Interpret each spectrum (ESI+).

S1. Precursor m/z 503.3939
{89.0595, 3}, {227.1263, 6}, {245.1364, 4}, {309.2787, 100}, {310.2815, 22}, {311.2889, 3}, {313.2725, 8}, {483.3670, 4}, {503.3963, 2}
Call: Ion C28H55O7+, likely [M+H]+ of C28H54O7; structure open. (p = 0.84). tR 7.6 min.
Annotated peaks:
309.2787 C20H37O2+
313.2725 C19H37O3+
503.3963 C28H55O7+ (precursor)

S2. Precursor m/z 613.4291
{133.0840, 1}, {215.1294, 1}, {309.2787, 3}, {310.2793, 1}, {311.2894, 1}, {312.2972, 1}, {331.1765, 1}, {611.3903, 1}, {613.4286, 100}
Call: The ion is C32H62NaO9+. A better scan would help confirm this. tR 7.5 min.

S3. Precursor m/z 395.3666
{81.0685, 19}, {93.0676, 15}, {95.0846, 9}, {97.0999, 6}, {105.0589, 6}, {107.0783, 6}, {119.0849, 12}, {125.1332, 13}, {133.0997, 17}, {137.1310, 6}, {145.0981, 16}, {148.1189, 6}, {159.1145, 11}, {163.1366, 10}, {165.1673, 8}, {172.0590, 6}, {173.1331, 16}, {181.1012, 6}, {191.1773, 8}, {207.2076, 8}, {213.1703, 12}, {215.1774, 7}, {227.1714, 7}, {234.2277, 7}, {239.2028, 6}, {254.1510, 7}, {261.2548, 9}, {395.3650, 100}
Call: The ion is C29H47+. A better scan would help confirm this. tR 7.7 min.

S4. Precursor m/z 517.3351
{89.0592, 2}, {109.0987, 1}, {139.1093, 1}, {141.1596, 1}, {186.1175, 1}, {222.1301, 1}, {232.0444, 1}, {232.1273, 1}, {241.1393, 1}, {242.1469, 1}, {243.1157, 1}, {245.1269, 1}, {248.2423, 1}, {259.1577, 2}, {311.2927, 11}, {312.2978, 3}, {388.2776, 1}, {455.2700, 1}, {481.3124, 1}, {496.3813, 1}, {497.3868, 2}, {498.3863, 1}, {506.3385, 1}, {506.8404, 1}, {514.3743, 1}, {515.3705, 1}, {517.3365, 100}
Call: Ion formula probably C27H49O9+. A better scan would help confirm this. tR 7.8 min.

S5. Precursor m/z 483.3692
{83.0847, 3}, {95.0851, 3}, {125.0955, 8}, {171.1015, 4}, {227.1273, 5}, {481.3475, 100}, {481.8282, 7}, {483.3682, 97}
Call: Ion formula probably C28H51O6+. A better scan would help confirm this. tR 7.6 min.

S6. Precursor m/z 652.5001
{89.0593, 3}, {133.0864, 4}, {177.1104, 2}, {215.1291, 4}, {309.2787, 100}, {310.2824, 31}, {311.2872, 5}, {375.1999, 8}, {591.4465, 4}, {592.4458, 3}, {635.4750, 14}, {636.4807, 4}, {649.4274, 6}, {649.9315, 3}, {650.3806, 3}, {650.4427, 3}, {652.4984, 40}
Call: [M+NH4]+ of C34H66O10; a weak lead is CCCCCCCCC=CCCCCCCCC(=O)OCCOCCOCCOCCOCCOCCOCCOCCO or something close to it. (p = 0.58). tR 7.5 min.
Annotated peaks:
309.2787 C20H37O2+
652.4984 C34H70NO10+ (precursor)
Candidates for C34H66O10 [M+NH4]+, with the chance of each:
CCCCCCCCC=CCCCCCCCC(=O)OCCOCCOCCOCCOCCOCCOCCOCCO (58%)
something else (42%)

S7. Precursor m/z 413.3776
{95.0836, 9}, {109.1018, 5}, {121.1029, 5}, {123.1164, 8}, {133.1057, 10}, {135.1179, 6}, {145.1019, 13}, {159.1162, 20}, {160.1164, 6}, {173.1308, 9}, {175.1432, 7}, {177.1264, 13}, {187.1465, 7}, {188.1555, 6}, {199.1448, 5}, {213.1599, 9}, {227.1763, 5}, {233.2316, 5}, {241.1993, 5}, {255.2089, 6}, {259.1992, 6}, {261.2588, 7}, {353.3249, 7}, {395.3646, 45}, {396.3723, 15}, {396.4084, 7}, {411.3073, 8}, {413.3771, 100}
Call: The ion is C29H49O+. A better scan would help confirm this. tR 7.7 min.

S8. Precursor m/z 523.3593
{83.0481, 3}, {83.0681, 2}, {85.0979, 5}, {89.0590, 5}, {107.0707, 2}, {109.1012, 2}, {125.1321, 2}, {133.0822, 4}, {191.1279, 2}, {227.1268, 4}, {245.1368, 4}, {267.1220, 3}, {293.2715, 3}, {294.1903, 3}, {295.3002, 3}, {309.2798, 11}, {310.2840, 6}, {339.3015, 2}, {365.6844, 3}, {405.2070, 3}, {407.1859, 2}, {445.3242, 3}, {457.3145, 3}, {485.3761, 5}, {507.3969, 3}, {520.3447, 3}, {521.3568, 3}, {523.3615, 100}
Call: Ion formula probably C28H52NaO7+. A better scan would help confirm this. tR 7.6 min.

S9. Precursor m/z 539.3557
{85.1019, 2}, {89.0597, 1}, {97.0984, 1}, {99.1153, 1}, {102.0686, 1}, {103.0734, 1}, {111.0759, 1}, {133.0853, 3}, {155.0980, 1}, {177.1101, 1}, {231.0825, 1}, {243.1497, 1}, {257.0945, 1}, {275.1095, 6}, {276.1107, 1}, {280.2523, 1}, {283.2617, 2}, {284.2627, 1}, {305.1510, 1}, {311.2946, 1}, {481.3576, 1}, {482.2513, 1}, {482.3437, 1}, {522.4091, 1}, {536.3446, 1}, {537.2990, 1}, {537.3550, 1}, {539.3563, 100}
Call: Ion formula probably C28H52NaO8+. A better scan would help confirm this. (p = 0.73). tR 7.5 min.
Annotated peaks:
85.1019 C6H13+
231.0825 C8H16NaO6+
275.1095 C10H20NaO7+
283.2617 C18H35O2+
311.2946 C20H39O2+
539.3563 C28H52NaO8+ (precursor)

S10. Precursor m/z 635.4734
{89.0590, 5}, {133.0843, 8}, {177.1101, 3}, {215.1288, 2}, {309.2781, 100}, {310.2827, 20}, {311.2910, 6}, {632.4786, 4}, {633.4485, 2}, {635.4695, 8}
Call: [M+H]+ of C34H66O10; a weak lead is CCCCCCCCC=CCCCCCCCC(=O)OCCOCCOCCOCCOCCOCCOCCOCCO or something close to it. A better scan would help confirm this. (p = 0.60). tR 7.5 min.
Annotated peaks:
309.2781 C20H37O2+
635.4695 C34H67O10+ (precursor)
Candidates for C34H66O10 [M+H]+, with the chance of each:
CCCCCCCCC=CCCCCCCCC(=O)OCCOCCOCCOCCOCCOCCOCCOCCO (60%)
something else (40%)

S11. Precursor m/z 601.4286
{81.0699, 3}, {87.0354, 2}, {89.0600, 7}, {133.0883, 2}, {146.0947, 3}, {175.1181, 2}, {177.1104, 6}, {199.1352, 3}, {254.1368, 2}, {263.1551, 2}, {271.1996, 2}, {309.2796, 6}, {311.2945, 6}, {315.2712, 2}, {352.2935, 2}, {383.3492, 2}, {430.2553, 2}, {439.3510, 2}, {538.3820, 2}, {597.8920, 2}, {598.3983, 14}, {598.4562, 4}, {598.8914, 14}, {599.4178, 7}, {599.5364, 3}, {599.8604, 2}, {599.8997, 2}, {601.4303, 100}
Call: By mass alone: 89.0600 C4H9O2+, 81.0699 C6H9+. Commonly read as 89.0600 (polyethylene glycol unit), though other structures fit. Formula: undetermined. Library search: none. tR 7.7 min.

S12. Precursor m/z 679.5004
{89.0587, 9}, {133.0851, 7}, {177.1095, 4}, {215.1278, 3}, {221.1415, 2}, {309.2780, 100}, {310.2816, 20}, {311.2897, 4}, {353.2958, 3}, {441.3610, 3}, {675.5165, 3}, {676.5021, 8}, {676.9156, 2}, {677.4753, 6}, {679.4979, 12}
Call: Ion formula probably C36H71O11+. This ion alone may not settle the call. (p = 0.82). tR 7.5 min.
Annotated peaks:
89.0587 C4H9O2+
133.0851 C6H13O3+
309.2780 C20H37O2+
679.4979 C36H71O11+ (precursor)

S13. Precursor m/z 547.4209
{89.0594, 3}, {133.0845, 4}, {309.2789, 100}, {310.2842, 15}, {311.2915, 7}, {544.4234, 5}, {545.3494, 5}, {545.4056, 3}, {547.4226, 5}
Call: Ion formula probably C30H59O8+. This ion alone may not settle the call. (p = 0.77). tR 7.5 min.
Annotated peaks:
309.2789 C20H37O2+
547.4226 C30H59O8+ (precursor)

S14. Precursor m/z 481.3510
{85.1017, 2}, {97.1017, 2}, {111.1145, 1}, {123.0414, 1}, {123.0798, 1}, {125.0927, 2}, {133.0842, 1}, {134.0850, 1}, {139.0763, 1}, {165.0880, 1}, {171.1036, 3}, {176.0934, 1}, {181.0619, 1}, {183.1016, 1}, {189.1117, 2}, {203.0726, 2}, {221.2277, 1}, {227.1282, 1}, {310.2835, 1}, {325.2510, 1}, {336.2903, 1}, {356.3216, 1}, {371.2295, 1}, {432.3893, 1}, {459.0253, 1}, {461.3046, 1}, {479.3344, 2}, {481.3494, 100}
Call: Ion formula probably C26H50NaO6+. This ion alone may not settle the call. tR 7.6 min.

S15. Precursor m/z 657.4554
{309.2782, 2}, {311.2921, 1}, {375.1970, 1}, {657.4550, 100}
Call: [M+Na]+ of C34H66O10; a weak lead is CCCCCCCCC=CCCCCCCCC(=O)OCCOCCOCCOCCOCCOCCOCCOCCO or something close to it. Likely class: Fatty Acyls. A better scan would help confirm this. (p = 0.61). tR 7.5 min.
Annotated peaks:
309.2782 C20H37O2+
375.1970 C16H32NaO8+
657.4550 C34H66NaO10+ (precursor)
Candidates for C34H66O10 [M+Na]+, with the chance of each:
CCCCCCCCC=CCCCCCCCC(=O)OCCOCCOCCOCCOCCOCCOCCOCCO (61%)
something else (39%)

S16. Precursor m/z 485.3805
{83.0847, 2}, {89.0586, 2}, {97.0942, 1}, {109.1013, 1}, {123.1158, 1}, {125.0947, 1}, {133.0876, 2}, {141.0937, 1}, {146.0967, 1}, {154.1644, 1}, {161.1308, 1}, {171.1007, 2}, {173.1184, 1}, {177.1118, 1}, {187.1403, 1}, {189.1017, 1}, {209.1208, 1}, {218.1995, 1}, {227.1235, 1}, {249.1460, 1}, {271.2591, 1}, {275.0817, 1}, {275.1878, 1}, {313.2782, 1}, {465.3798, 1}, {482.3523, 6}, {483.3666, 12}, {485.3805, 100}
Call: Ion formula probably C26H54NaO6+. A better scan would help confirm this. tR 7.7 min.

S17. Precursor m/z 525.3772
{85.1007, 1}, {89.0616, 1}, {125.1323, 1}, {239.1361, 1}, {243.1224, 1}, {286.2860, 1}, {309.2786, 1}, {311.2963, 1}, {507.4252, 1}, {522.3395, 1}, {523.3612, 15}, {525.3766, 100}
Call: Ion formula probably C28H54NaO7+. A better scan would help confirm this. tR 7.6 min.

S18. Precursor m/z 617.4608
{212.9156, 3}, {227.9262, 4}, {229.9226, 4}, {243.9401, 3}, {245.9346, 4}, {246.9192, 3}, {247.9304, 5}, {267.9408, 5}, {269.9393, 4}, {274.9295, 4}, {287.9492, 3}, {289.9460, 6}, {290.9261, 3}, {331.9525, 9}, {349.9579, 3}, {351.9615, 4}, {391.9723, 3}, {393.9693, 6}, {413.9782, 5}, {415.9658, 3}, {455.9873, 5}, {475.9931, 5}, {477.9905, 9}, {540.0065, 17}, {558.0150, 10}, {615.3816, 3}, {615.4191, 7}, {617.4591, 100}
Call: Ion formula probably C32H66NaO9+. This ion alone may not settle the call. tR 7.7 min.

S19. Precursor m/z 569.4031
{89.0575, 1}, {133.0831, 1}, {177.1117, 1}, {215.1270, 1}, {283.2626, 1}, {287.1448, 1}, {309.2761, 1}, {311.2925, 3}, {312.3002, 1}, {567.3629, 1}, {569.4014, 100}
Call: [M+Na]+ of C30H58O8; a weak lead is CCCCCCCCC=CCCCCCCCC(=O)OCCOCCOCCOCCOCCOCCO or something close to it. (p = 0.61). tR 7.5 min.
Annotated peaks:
215.1270 C11H19O4+
283.2626 C18H35O2+
287.1448 C12H24NaO6+
309.2761 C18H38NaO2+
311.2925 C20H39O2+
569.4014 C30H58NaO8+ (precursor)
Candidates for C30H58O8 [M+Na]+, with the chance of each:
CCCCCCCCC=CCCCCCCCC(=O)OCCOCCOCCOCCOCCOCCO (61%)
something else (39%)
